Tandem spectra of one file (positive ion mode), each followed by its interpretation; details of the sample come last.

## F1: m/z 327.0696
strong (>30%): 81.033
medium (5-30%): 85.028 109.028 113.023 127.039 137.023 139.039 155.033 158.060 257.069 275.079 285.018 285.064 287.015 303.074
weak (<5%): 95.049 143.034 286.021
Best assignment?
Ion formula probably C14H15O9+. RT = 69 s.
Fragment ions: 155.033 C7H7O4+ loss of C7H8O5; 143.034 C6H7O4+ loss of C8H8O5; 139.039 C7H7O3+ loss of C7H8O6; 137.023 C7H5O3+ loss of C7H10O6; 127.039 C6H7O3+; 113.023 C5H5O3+; 109.028 C6H5O2+; 95.049 C6H7O+; 85.028 C4H5O2+; 81.033 C5H5O+

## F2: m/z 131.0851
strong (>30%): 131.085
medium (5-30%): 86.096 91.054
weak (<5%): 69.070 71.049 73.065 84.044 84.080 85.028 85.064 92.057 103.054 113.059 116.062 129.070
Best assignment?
Losses from the precursor: C2H4 to 103.054. Fragments with one fitting formula: 129.070 C10H9+, 103.054 C8H7+, 91.054 C7H7+. Often a marker: 91.054 (benzyl or tropylium); isomers are possible. No formula scored well. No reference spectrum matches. RT = 106 s

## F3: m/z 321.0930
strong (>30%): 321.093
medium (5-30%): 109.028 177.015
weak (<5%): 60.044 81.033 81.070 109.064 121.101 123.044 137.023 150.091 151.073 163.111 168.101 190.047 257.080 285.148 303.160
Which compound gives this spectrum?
Ion formula probably C14H18NaO7+. RT = 37 s.
Fragment ions: 321.093 C14H18NaO7+ precursor; 177.015 C7H6NaO4+ loss of C7H12O3; 163.111 C11H15O+ loss of C3H3NaO6; 151.073 C7H12NaO2+ loss of C7H6O5; 137.023 C7H5O3+ loss of C7H13NaO4; 123.044 C7H7O2+ loss of C7H11NaO5; 109.064 C7H9O+; 109.028 C6H5O2+; 81.070 C6H9+; 81.033 C5H5O+

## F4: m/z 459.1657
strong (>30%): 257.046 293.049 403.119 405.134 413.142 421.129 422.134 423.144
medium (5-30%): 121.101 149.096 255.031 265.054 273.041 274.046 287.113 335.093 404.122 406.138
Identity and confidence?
Losses from the precursor: 2 H2O to 423.144, 3 H2O to 405.134. Fragments with one fitting formula: 149.096 C10H13O+. No formula scored well. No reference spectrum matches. RT = 107 s

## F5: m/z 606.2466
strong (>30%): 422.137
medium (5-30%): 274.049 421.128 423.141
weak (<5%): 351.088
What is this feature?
Candidate ion formulas, none certain: C29H40N3O9S+, score 0.11. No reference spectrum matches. RT = 106 s

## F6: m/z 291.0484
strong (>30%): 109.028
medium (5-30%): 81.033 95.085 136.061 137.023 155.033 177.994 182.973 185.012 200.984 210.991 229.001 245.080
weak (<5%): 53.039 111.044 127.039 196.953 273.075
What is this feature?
Ion C14H11O7+, likely [M+H]+ of C14H10O7; structure open. RT = 49 s.
Fragment ions: 155.033 C7H7O4+ loss of C7H4O3; 137.023 C7H5O3+ loss of C7H6O4; 127.039 C6H7O3+ loss of C8H4O4; 109.028 C6H5O2+ loss of C8H6O5; 81.033 C5H5O+; 53.039 C4H5+

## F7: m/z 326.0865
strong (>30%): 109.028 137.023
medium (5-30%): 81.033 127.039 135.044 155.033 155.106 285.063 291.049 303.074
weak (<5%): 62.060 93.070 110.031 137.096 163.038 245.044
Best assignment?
Ion formula probably C14H16NO8+. RT = 44 s.
Fragment ions: 291.049 C14H11O7+ loss of H2O + NH3; 163.038 C9H7O3+ loss of C5H9NO5; 155.033 C7H7O4+ loss of C7H9NO4; 137.096 C9H13O+ loss of C5H3NO7; 137.023 C7H5O3+ loss of C7H11NO5; 135.044 C8H7O2+ loss of C6H9NO6; 127.039 C6H7O3+ loss of C8H9NO5; 109.028 C6H5O2+; 93.070 C7H9+; 81.033 C5H5O+; 62.060 C2H8NO+

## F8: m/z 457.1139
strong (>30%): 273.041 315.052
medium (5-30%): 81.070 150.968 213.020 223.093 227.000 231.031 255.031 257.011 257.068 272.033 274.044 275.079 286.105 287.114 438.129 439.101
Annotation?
Fragments with one fitting formula: 81.070 C6H9+. No formula scored well. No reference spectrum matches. RT = 90 s

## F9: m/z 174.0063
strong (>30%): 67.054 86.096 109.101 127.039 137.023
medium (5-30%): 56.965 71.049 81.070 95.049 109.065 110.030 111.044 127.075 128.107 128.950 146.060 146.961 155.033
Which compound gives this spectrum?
Fragments with one fitting formula: 127.039 C6H7O3+, 111.044 C6H7O2+, 95.049 C6H7O+. No formula scored well. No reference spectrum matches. RT = 29 s

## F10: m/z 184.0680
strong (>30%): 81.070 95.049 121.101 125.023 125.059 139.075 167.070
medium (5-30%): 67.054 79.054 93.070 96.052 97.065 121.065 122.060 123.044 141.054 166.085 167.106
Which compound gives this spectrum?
Fragments with one fitting formula: 122.060 C7H8NO+, 121.065 C8H9O+. No formula scored well. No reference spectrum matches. RT = 62 s

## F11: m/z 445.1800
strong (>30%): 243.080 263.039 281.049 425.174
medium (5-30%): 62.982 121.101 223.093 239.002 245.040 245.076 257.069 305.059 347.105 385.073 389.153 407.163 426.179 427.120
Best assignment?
Losses from the precursor: HF to 425.174. No formula scored well. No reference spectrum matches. RT = 94 s

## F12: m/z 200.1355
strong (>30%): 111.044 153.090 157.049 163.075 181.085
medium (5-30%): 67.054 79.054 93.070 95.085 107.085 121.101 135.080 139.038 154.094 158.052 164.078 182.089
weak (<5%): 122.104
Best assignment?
Ion formula C11H19O3+; adduct and structure open. What was isolated is the M+1 isotope of that ion. RT = 180 s

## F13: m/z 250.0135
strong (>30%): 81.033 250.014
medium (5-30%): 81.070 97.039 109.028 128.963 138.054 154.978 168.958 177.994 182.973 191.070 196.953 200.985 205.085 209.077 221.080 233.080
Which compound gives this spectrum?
Ion formula probably C9H9NNaO4S+. Another ion of the same compound would help confirm this. RT = 36 s

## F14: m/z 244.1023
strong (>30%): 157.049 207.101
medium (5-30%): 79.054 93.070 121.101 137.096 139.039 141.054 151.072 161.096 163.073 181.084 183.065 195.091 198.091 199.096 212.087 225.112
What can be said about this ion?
No formula scored well. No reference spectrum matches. RT = 168 s

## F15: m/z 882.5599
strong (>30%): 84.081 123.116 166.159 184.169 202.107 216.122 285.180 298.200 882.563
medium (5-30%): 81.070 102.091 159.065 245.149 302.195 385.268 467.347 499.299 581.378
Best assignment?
Fragments with one fitting formula: 166.159 C11H20N+, 159.065 C7H11O4+, 123.116 C9H15+, 102.091 C5H12NO+, 84.081 C5H10N+, 81.070 C6H9+. Often a marker: 84.081 (lysine or pipecolate immonium); isomers are possible. No formula scored well. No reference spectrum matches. RT = 181 s

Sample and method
Source: Alternaria
Mass spectrometer: Q Exactive
Material: fungal culture extract
Time: 3 weeks
Method: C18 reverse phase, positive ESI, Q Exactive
Extract: ethyl acetate
Title: Chemical and Genetic Fungal Diversity
